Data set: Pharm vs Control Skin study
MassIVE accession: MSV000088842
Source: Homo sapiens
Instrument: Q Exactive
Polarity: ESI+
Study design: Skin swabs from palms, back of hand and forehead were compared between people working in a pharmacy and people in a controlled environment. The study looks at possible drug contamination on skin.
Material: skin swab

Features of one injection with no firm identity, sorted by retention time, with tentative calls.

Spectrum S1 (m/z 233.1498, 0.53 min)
74.0604(100.00%) [C3H8NO+ (loss of C7H13NO3)]|132.1022(29.00%) [C6H14NO2+ (loss of C4H7NO2)]|86.0966(28.05%) [C5H12N+ (loss of C5H9NO4)]|187.1442(25.88%) [C9H19N2O2+ (loss of CH2O2)]|233.1502(11.04%) [precursor]|215.1397(10.27%) [C10H19N2O3+ (loss of H2O)]|107.0858(9.98%) [C8H11+ (loss of C2H10N2O4)]|56.0499(9.45%) [C3H6N+ (loss of C7H15NO4)]|95.0493(9.18%) [C6H7O+ (loss of C4H14N2O3)]|77.9249(8.91%)|125.0964(8.30%) [C8H13O+ (loss of C2H8N2O3)]|77.9210(5.92%)|101.0713(5.64%) [C4H9N2O+ (loss of C6H12O3)]|151.0756(4.98%) [C9H11O2+ (loss of CH10N2O2)]|141.0905(4.70%) [C8H13O2+ (loss of C2H8N2O2)]|58.0131(3.73%)
-> C10H21N2O4+; most likely C10H20N2O4 as [M+H]+. No structure assigned. Class: Carboxylic acids and derivatives.
Ranked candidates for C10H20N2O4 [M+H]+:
  Threonylleucine, CC(C)CC(NC(=O)C(N)C(C)O)C(=O)O: 0.30
  Thr-Ile, CCC(C)C(NC(=O)C(N)C(C)O)C(=O)O: 0.10
  none of these: 0.60

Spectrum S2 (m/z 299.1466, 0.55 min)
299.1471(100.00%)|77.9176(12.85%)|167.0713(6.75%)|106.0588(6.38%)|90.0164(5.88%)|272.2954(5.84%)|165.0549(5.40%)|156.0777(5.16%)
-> Ion formula probably C13H24NaO6+. A better scan would help confirm this.

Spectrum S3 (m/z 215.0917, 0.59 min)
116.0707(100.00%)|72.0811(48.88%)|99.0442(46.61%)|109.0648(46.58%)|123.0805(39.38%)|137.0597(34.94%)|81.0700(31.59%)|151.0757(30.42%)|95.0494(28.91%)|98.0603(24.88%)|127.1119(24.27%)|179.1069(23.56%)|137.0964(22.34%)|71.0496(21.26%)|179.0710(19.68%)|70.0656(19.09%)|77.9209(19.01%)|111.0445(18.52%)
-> Losses from the precursor: 2 H2O to 179.0710, CH2O2 + H2O to 151.0757. Low-mass fragments fit 151.0757 C9H11O2+, 137.0964 C9H13O+, 127.1119 C8H15O+, 111.0445 C6H7O2+, 109.0648 C7H9O+, 99.0442 C5H7O2+, 98.0603 C5H8NO+, 95.0494 C6H7O+, 81.0700 C6H9+, 72.0811 C4H10N+, 71.0496 C4H7O+, 70.0656 C4H8N+. Often a marker: 70.0656 (proline immonium); isomers are possible.

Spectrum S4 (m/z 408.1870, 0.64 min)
167.0706(100.00%) [C9H11O3+]|311.7237(21.20%)|211.0975(15.99%) [C11H15O4+ (loss of C6H15NO6)]|229.1086(8.87%)|77.9319(7.90%)|77.9279(7.57%)|106.0189(5.83%)|293.7218(5.40%)|124.8670(5.06%)|309.8148(5.06%)|130.9925(4.97%)
-> Ion formula probably C17H30NO10+. A better scan would help confirm this.
Ranked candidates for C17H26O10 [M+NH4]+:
  Todatriol glucoside, COc1cc(CC(O)COC2OC(CO)C(O)C(O)C2O)cc(O)c1OC: 0.17
  none of these: 0.83

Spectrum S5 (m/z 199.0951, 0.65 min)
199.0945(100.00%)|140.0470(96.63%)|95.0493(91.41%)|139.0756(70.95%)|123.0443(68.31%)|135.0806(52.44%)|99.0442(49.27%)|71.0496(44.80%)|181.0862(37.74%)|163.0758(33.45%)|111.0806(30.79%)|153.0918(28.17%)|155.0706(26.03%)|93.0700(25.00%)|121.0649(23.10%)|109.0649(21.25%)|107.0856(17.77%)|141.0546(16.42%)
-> Low-mass fragments fit 155.0706 C8H11O3+, 141.0546 C7H9O3+, 139.0756 C8H11O2+, 135.0806 C9H11O+, 123.0443 C7H7O2+, 121.0649 C8H9O+, 111.0806 C7H11O+, 109.0649 C7H9O+, 107.0856 C8H11+, 99.0442 C5H7O2+, 95.0493 C6H7O+, 93.0700 C7H9+, 71.0496 C4H7O+.

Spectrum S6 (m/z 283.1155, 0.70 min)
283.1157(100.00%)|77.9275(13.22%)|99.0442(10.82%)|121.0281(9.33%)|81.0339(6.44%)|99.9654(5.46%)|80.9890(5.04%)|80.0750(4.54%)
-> Composition C12H20NaO6+; not identified further. A better scan would help confirm this.

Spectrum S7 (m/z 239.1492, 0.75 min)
89.0598(100.00%) [C4H9O2+ (loss of C6H14O4)]|133.0864(33.79%) [C6H13O3+ (loss of C4H10O3)]|77.9271(11.68%)|111.0807(11.02%) [C7H11O+ (loss of C3H12O5)]|221.1174(7.04%)|95.0495(6.67%) [C6H7O+ (loss of C4H16O5)]|239.1480(5.94%) [precursor]|219.2334(5.57%)|69.0705(4.94%) [C5H9+ (loss of C5H14O6)]
-> [M+H]+ of C10H22O6; best candidate, uncertain: pentaethylene glycol, OCCOCCOCCOCCOCCO.
Ranked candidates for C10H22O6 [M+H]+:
  pentaethylene glycol, OCCOCCOCCOCCOCCO: 0.69
  none of these: 0.31

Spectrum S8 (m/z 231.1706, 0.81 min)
72.0812(100.00%) [C4H10N+ (loss of C7H13NO3)]|86.0966(88.18%) [C5H12N+ (loss of C6H11NO3)]|97.0650(35.11%) [C6H9O+ (loss of C5H14N2O2)]|77.9334(7.76%)|139.0751(6.67%) [C8H11O2+ (loss of C3H12N2O)]|55.0549(5.70%) [C4H7+ (loss of C7H16N2O3)]|231.1713(5.64%) [precursor]|162.9897(5.20%)|118.0867(5.18%) [C5H12NO2+ (loss of C6H11NO)]|111.0808(5.15%) [C7H11O+ (loss of C4H12N2O2)]|155.9581(4.81%)|95.0487(4.78%) [C6H7O+ (loss of C5H16N2O2)]|107.0850(4.60%) [C8H11+ (loss of C3H12N2O3)]|55.0182(4.43%) [C3H3O+ (loss of C8H20N2O2)]|85.0656(4.19%) [C5H9O+ (loss of C6H14N2O2)]|77.9370(3.80%)|62.0339(3.79%)
-> Tentatively ValylIsoleucine, CCC(C)C(NC(=O)C(N)C(C)C)C(=O)O or a related isomer (C11H22N2O3, [M+H]+).

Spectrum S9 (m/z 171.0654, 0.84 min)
125.0598(100.00%) [C7H9O2+ (loss of CH2O2)]|97.0650(89.45%) [C6H9O+ (loss of C2H2O3)]|111.0442(57.81%) [C6H7O2+ (loss of C2H4O2)]|109.0650(56.45%) [C7H9O+ (loss of CH2O3)]|153.0549(46.63%) [C8H9O3+ (loss of H2O)]|71.0495(42.70%) [C4H7O+ (loss of C4H4O3)]|107.0492(37.04%) [C7H7O+ (loss of CH2O2 + H2O)]|111.0807(34.08%)|100.1122(32.40%)|107.0857(31.79%)|79.0547(31.30%) [C6H7+ (loss of C2H4O4)]|171.0650(30.13%) [precursor]|55.0547(29.13%) [C4H7+ (loss of C4H4O4)]|81.0702(27.39%) [C6H9+ (loss of C2H2O4)]|93.0702(26.98%) [C7H9+ (loss of CH2O4)]|135.0441(24.71%) [C8H7O2+ (loss of 2 H2O)]|125.0962(24.21%)|97.1013(23.41%)
-> C8H11O4+; most likely C8H10O4 as [M+H]+. No structure assigned.
Ranked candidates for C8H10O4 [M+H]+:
  3,4-dihydroxyphenylglycol, OCC(O)c1ccc(O)c(O)c1: 0.07
  1,6-dihydroxy-2-methylcyclohexa-2,4-dienecarboxylic acid, CC1=CC=CC(O)C1(O)C(=O)O: 0.03
  none of these: 0.90

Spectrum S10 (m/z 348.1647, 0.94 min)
151.0756(100.00%) [C9H11O2+ (loss of C6H15NO6)]|311.7505(19.90%)|77.9389(19.03%)|85.0286(10.06%) [C4H5O2+]|132.1024(6.52%)
-> Ion formula probably C15H26NO8+.

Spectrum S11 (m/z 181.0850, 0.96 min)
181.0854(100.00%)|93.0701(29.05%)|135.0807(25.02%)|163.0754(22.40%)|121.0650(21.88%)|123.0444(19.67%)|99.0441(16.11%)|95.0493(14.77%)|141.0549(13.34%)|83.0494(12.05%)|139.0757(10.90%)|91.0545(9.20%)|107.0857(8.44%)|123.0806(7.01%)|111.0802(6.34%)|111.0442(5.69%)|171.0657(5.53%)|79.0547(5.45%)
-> Losses from the precursor: H2O to 163.0754, CH2O2 to 135.0807, C2H4O2 to 121.0650, C2H2O3 to 107.0857. Low-mass fragments fit 141.0549 C7H9O3+, 139.0757 C8H11O2+, 135.0807 C9H11O+, 123.0444 C7H7O2+, 121.0650 C8H9O+, 111.0802 C7H11O+, 111.0442 C6H7O2+, 107.0857 C8H11+, 99.0441 C5H7O2+, 95.0493 C6H7O+, 93.0701 C7H9+, 91.0545 C7H7+, 83.0494 C5H7O+, 79.0547 C6H7+. Often a marker: 91.0545 (benzyl or tropylium); isomers are possible.

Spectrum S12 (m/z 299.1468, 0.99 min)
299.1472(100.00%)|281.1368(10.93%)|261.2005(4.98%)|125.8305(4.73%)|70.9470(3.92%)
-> Composition C13H24NaO6+; not identified further. A better scan would help confirm this.

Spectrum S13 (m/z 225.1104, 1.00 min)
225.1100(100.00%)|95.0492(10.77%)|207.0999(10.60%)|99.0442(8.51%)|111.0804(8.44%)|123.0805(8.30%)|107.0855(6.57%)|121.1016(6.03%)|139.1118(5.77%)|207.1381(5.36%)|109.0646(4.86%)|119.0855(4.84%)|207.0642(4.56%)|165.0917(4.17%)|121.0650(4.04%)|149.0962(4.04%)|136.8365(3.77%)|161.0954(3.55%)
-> Tentative formulas, best first: C10H18NaO4+ (79% of fragment height). Losses from the precursor: H2O to 207.0999, CH2O2 + H2O to 161.0954. Low-mass fragments fit 149.0962 C10H13O+, 139.1118 C9H15O+, 121.0650 C8H9O+, 119.0855 C9H11+, 111.0804 C7H11O+, 109.0646 C7H9O+, 107.0855 C8H11+, 99.0442 C5H7O2+, 95.0492 C6H7O+.

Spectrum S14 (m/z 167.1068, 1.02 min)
149.0600(100.00%)|109.0650(80.66%) [C7H9O+ (loss of C3H6O)]|107.0856(59.38%) [C8H11+ (loss of C2H4O2)]|125.0598(56.79%) [C7H9O2+ (loss of C3H6)]|85.0650(41.67%) [C5H9O+ (loss of C5H6O)]|121.0650(41.14%) [C8H9O+ (loss of C2H6O)]|111.0442(34.52%) [C6H7O2+ (loss of C4H8)]|93.0700(34.18%) [C7H9+ (loss of C3H6O2)]|167.1070(32.08%) [precursor]|81.0701(28.96%) [C6H9+ (loss of C4H6O2)]|84.9598(28.52%)|121.1012(27.37%) [C9H13+ (loss of CH2O2)]|123.0804(26.71%)|125.0962(25.71%) [C8H13O+ (loss of C2H2O)]|149.0961(24.34%) [C10H13O+ (loss of H2O)]|79.0545(23.71%) [C6H7+ (loss of C4H8O2)]|91.0542(21.95%) [C7H7+ (loss of C3H8O2)]|95.0859(20.76%) [C7H11+ (loss of C3H4O2)]
-> C10H15O2+; most likely C10H14O2 as [M+H]+. No structure assigned.

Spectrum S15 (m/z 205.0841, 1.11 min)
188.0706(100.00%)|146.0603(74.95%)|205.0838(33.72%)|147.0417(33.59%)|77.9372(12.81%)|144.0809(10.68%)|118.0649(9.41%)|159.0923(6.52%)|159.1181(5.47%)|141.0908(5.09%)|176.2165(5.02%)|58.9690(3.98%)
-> Ion formula probably C10H14NaO3+. Another ion of the same compound would help confirm this. Much of the strong signal is not assigned to this ion.

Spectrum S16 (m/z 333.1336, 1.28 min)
137.0599(100.00%) [C8H9O2+ (loss of C10H12O4)]|167.0706(98.10%) [C9H11O3+ (loss of C9H10O3)]|311.8072(12.67%)|311.8391(11.13%)|77.9525(8.59%)|77.9565(8.15%)|88.9707(5.87%)|52.9684(4.42%)
-> Ion formula probably C18H21O6+.

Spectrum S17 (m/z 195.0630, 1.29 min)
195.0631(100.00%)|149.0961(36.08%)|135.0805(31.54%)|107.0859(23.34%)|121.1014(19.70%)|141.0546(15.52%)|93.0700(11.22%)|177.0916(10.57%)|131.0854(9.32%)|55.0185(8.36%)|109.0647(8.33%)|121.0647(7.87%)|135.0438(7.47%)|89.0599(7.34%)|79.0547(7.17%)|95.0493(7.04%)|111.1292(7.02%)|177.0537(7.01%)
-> Ion formula probably C8H12NaO4+.

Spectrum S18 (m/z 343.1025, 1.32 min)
181.0497(100.00%) [C9H9O4+ (loss of C6H10O5)]|311.7917(19.46%)|77.9493(13.77%)|81.0340(11.66%) [C5H5O+]|163.0768(10.47%)|155.0710(8.12%) [C8H11O3+ (loss of C7H8O6)]|105.0341(8.01%) [C7H5O+]|167.8159(7.43%)|118.8841(7.39%)|77.9537(6.07%)|108.8781(5.70%)|57.0376(5.57%)|140.0477(5.44%)
-> Ion formula probably C15H19O9+. A better scan would help confirm this.

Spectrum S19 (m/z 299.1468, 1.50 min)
299.1467(100.00%) [precursor]|281.1368(20.04%) [C13H22NaO5+ (loss of H2O)]|251.1255(5.91%) [C12H20NaO4+ (loss of CH4O2)]|285.2938(5.09%)|141.9877(4.98%)|246.7611(4.93%)|151.0571(4.71%)|73.0662(4.50%)
-> Ion formula probably C13H24NaO6+.

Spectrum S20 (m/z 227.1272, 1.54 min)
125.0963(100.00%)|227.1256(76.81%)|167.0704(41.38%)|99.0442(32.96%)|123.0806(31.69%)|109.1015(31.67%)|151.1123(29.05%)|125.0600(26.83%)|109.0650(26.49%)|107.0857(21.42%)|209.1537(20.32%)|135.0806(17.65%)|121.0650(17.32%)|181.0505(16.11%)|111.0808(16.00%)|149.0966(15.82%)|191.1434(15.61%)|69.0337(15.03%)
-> Low-mass fragments fit 151.1123 C10H15O+, 149.0966 C10H13O+, 135.0806 C9H11O+, 125.0963 C8H13O+, 125.0600 C7H9O2+, 121.0650 C8H9O+, 111.0808 C7H11O+, 109.1015 C8H13+, 109.0650 C7H9O+, 107.0857 C8H11+, 99.0442 C5H7O2+, 69.0337 C4H5O+.

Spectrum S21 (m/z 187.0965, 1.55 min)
155.0341(100.00%)|123.0806(94.78%)|127.0391(60.50%) [C6H7O3+ (loss of C3H8O)]|95.0857(37.67%) [C7H11+ (loss of C2H4O4)]|81.0701(37.57%) [C6H9+ (loss of C3H6O4)]|151.0757(35.23%) [C9H11O2+ (loss of 2 H2O)]|141.0912(21.84%) [C8H13O2+ (loss of CH2O2)]|141.0549(17.74%) [C7H9O3+ (loss of C2H6O)]|79.0544(17.27%) [C6H7+ (loss of C3H8O4)]|169.0862(14.05%) [C9H13O3+ (loss of H2O)]|127.0755(12.67%) [C7H11O2+ (loss of C2H4O2)]|109.0650(11.95%) [C7H9O+ (loss of C2H6O3)]|105.0699(11.88%) [C8H9+ (loss of CH6O4)]|109.0287(10.52%) [C6H5O2+ (loss of C3H10O2)]|99.0806(9.00%) [C6H11O+ (loss of C3H4O3)]|97.0650(8.78%) [C6H9O+ (loss of C3H6O3)]|187.0972(8.06%) [precursor]|133.0648(7.35%) [C9H9O+ (loss of 3 H2O)]
-> C9H15O4+; most likely C9H14O4 as [M+H]+. No structure assigned.

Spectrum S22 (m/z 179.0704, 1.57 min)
147.0442(100.00%) [C9H7O2+ (loss of CH4O)]|119.0493(36.84%) [C8H7O+ (loss of C2H4O2)]|179.0705(21.09%) [precursor]|161.0607(12.44%) [C10H9O2+ (loss of H2O)]|133.1018(11.70%)|105.0703(10.08%) [C8H9+ (loss of C2H2O3)]|137.0966(8.56%)|107.0496(8.43%) [C7H7O+ (loss of C3H4O2)]|109.0652(7.96%) [C7H9O+ (loss of C3H2O2)]|161.0969(7.40%)|55.0186(6.80%) [C3H3O+ (loss of C7H8O2)]|91.0543(6.76%) [C7H7+ (loss of C3H4O3)]|121.0650(6.65%) [C8H9O+ (loss of C2H2O2)]|151.0759(5.82%) [C9H11O2+ (loss of CO)]|151.1124(5.75%)|119.0859(5.74%)|137.0602(5.11%) [C8H9O2+ (loss of C2H2O)]|71.0496(3.83%)
-> Tentatively Methyl 4-hydroxycinnamate, COC(=O)C=Cc1ccc(O)cc1 or a related isomer (C10H10O3, [M+H]+).
Ranked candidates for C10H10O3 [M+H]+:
  Methyl 4-hydroxycinnamate, COC(=O)C=Cc1ccc(O)cc1: 0.38
  Coniferyl aldehyde, COc1cc(C=CC=O)ccc1O: 0.07
  none of these: 0.55

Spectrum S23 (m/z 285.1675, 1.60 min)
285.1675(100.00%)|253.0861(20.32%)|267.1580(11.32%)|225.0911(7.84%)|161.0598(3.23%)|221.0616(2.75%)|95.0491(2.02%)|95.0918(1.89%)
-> Losses from the precursor: H2O to 267.1580.

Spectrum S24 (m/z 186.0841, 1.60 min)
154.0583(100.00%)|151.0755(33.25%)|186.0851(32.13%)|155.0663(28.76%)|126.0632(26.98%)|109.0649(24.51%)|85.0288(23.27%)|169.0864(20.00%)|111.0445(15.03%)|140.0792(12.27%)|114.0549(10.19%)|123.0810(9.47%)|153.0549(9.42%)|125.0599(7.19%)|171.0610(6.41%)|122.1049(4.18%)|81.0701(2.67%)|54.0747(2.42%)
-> Composition C9H13O4+; not identified further. The selected precursor is its M+1 isotope peak.

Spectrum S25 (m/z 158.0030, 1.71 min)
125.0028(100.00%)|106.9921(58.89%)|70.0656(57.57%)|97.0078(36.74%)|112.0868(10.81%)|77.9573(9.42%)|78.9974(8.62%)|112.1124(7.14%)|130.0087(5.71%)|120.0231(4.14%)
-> Unassigned.
